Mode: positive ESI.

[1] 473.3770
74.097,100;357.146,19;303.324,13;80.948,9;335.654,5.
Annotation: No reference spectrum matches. Tentative formulas, best first: C26H53N2O3S+, score 0.14. Fragments with one fitting formula: 74.097 C4H12N+. Elutes at 13.6 min.

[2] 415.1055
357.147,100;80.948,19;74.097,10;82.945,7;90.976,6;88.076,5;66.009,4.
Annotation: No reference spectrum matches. No formula scored well. Fragments with one fitting formula: 88.076 C4H10NO+, 74.097 C4H12N+. Elutes at 13.6 min.

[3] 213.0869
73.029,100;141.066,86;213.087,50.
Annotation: Likely formula C9H12N2O4 ([M+H]+, ion C9H13N2O4+). Elutes at 13.6 min.
Candidates for C9H12N2O4 [M+H]+, with the chance of each: 15% 3-[3-(2-carboxyethyl)imidazol-3-ium-1-yl]propanoic acid, O=C([O-])CC[n+]1ccn(CCC(=O)O)c1; 85% not listed

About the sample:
Source given for the study: environmental samples
MS platform: Q Exactive
Study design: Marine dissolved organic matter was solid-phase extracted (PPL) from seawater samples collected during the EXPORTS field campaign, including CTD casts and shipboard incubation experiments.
Method: LC-MS/MS positive mode, Q Exactive
Material: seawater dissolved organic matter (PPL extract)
Setting: shipboard incubation experiment
Study: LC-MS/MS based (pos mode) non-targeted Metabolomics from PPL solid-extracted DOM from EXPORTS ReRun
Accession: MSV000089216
